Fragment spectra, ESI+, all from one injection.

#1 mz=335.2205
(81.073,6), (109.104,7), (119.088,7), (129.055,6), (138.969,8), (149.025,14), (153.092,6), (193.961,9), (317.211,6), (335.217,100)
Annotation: Mass differences fit H2O to 317.211. No formula scored well. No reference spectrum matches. Observed at 23.7 min.

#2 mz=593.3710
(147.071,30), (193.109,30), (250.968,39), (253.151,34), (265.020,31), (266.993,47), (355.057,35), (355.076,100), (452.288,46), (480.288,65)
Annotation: The ion is C30H50N5O7+. Likely class: Peptidomimetics. The selected precursor is its M+1 isotope peak. Observed at 23.5 min.

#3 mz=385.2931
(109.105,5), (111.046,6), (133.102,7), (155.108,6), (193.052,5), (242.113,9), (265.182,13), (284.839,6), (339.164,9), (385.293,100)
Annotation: Low-mass fragments fit 155.108 C9H15O2+, 133.102 C10H13+. No formula scored well. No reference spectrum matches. Observed at 23.7 min.

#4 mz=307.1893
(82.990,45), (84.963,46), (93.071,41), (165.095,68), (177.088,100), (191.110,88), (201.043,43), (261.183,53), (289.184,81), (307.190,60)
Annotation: Tentative composition C18H27O4+. Some main peaks are unassigned, so the spectrum may be mixed. Observed at 24.4 min.

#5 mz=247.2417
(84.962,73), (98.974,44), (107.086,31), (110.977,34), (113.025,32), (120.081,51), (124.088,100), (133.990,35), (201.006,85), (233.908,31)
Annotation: Low-mass fragments fit 107.086 C8H11+. No formula scored well. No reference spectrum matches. Observed at 24.5 min.

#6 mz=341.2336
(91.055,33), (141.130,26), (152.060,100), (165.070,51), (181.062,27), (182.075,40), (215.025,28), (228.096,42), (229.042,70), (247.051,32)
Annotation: Low-mass fragments fit 91.055 C7H7+. Commonly read as 91.055 (benzyl or tropylium), though other structures fit. No formula scored well. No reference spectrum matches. Observed at 24.0 min.

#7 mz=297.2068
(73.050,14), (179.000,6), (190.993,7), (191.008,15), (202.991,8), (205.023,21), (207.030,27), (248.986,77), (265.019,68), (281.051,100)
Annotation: Reads as siloxane background ion. Observed at 24.4 min.

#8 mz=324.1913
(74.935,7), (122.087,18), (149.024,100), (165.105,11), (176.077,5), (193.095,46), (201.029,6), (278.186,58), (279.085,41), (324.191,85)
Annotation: Mass differences fit CH2O2 to 278.186. Candidate ion formulas, none certain: C14H31NO5P+ 0.17. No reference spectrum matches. Observed at 23.8 min.

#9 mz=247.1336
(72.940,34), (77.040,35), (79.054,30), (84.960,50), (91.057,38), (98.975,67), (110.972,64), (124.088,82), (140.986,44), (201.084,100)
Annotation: Low-mass fragments fit 79.054 C6H7+, 77.040 C6H5+. No formula scored well. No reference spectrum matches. Observed at 24.1 min.

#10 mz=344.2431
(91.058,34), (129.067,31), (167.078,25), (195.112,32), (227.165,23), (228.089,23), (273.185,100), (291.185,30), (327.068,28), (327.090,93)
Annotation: Tentative composition C18H34NO5+. Some main peaks are unassigned, so the spectrum may be mixed. Observed at 24.1 min.

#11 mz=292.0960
(165.061,27), (189.069,10) <C15H9+>, (191.085,20) <C15H11+>, (201.073,20), (217.086,36), (227.077,13), (228.078,57), (246.093,100) <C17H12NO+>, (274.086,44) <C18H12NO2+>, (292.092,17)
Annotation: C18H14NO3+; most likely C18H13NO3 as [M+H]+. No structure assigned. Observed at 24.8 min.

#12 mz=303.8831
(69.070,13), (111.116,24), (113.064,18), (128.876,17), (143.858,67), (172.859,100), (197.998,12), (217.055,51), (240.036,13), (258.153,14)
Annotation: Low-mass fragments fit 69.070 C5H9+. No formula scored well. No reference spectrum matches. Observed at 24.5 min.

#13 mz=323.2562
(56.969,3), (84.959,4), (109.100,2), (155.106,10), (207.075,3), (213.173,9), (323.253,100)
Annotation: Tentative composition C18H36NaO3+. Another ion of the same compound would help confirm this. Observed at 24.6 min.

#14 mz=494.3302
(135.113,6), (216.122,24) <C10H18NO4+>, (241.014,12), (276.075,9), (314.257,19), (314.273,14), (332.279,100) <C18H38NO4+>, (448.241,28), (476.325,18) <C24H46NO8+>
Annotation: Tentatively the lipid HexCer 18:0;O3 (C24H47NO9, [M+H]+). Observed at 23.9 min.

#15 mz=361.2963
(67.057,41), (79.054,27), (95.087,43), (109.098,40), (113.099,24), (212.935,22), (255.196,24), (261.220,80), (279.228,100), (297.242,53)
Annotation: Low-mass fragments fit 95.087 C7H11+, 79.054 C6H7+. No formula scored well. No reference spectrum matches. Observed at 24.9 min.

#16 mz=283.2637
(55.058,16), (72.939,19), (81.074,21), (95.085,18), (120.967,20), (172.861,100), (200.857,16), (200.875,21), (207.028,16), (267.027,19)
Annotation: Tentative composition C18H35O2+. Another ion of the same compound would help confirm this. Some main peaks are unassigned, so the spectrum may be mixed. Observed at 24.6 min.

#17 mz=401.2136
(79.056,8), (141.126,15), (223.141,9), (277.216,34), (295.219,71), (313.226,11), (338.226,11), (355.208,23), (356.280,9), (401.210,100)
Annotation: Mass differences fit CH2O2 to 355.208. No formula scored well. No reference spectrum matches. Observed at 24.0 min.

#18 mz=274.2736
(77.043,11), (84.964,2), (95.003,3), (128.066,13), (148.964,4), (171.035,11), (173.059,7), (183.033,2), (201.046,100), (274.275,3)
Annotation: Tentative composition C16H36NO2+. Some main peaks are unassigned, so the spectrum may be mixed. Observed at 24.0 min.

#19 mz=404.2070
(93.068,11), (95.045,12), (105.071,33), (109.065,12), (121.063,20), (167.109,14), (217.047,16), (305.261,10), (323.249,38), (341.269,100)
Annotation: Tentative composition C22H30NO6+. Some main peaks are unassigned, so the spectrum may be mixed. Observed at 24.3 min.

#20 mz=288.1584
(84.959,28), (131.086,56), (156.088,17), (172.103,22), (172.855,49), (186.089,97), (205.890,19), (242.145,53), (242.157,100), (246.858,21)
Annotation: C17H22NO3+; most likely C17H21NO3 as [M+H]+. No structure assigned. Some main peaks are unassigned, so the spectrum may be mixed. Observed at 24.1 min.

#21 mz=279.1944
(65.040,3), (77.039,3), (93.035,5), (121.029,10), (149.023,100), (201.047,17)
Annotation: C17H27O3+; most likely C17H26O3 as [M+H]+. No structure assigned. Observed at 24.4 min.

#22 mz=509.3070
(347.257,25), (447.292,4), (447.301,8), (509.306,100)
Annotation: Tentative composition C26H46NaO8+. Observed at 24.8 min.

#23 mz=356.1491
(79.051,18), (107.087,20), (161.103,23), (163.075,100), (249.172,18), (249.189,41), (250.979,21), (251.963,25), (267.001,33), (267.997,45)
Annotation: C20H22NO5+; most likely C20H21NO5 as [M+H]+. No structure assigned. Observed at 24.1 min.

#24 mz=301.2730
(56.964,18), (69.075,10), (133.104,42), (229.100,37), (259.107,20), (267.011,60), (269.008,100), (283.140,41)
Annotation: Tentative composition C18H37O3+. Observed at 24.6 min.

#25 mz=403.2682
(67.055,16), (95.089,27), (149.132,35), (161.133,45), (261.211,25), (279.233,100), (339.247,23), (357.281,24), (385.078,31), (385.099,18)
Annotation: Low-mass fragments fit 161.133 C12H17+, 149.132 C11H17+, 67.055 C5H7+. No formula scored well. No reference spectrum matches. Observed at 24.2 min.

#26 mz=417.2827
(81.072,15), (95.086,16) <C7H11+>, (121.099,10), (135.117,11) <C10H15+>, (243.211,14), (261.224,30), (279.232,100) <C18H31O2+>, (345.253,17), (381.250,13), (385.110,18)
Annotation: Tentative composition C22H41O7+. Observed at 24.5 min.
Candidates for C22H40O7 [M+H]+, with the chance of each: Agaric Acid, CCCCCCCCCCCCCCCCC(C(=O)O)C(O)(CC(=O)O)C(=O)O 0.32; other 0.68

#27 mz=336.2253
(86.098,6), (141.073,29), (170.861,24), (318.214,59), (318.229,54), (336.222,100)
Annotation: Tentative composition C20H31O4+. The selected precursor is its M+1 isotope peak. Observed at 23.7 min.

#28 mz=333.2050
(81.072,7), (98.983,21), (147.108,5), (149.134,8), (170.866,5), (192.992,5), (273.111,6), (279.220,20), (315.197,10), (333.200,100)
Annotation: Mass differences fit H2O to 315.197. No formula scored well. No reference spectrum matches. Observed at 24.0 min.

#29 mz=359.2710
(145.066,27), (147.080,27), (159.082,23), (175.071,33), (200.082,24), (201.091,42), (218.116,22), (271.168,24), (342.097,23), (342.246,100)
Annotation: Mass differences fit NH3 to 342.246. No formula scored well. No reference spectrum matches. Observed at 24.0 min.

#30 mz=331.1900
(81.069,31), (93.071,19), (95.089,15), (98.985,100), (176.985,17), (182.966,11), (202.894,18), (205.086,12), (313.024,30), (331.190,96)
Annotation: Tentative composition C20H27O4+. This spectrum alone may not be enough to confirm it. Observed at 24.7 min.

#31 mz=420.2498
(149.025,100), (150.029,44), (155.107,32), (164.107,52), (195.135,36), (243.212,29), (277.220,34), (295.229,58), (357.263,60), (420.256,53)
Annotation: No formula scored well. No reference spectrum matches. Observed at 24.2 min.

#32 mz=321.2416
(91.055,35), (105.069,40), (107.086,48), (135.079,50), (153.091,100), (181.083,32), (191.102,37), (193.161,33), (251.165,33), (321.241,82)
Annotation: The ion is C20H33O3+. Observed at 24.7 min.

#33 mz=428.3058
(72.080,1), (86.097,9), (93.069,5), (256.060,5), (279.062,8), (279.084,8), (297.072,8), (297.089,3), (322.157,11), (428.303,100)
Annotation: Low-mass fragments fit 86.097 C5H12N+, 72.080 C4H10N+. Commonly read as 86.097 (leucine or isoleucine immonium), though other structures fit. No formula scored well. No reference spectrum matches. Observed at 24.3 min.

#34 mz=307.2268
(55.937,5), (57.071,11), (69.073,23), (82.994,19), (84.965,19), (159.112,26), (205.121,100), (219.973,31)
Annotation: Tentative composition C19H31O3+. Observed at 23.8 min.

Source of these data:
Source given for the study: vinegar
Acquired on: Agilent 5977B,  TripleTOF5600
This injection: material: commercial vinegar
Project: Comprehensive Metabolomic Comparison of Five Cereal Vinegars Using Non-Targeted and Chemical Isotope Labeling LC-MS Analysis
Keywords: GC-MS, LC-MS
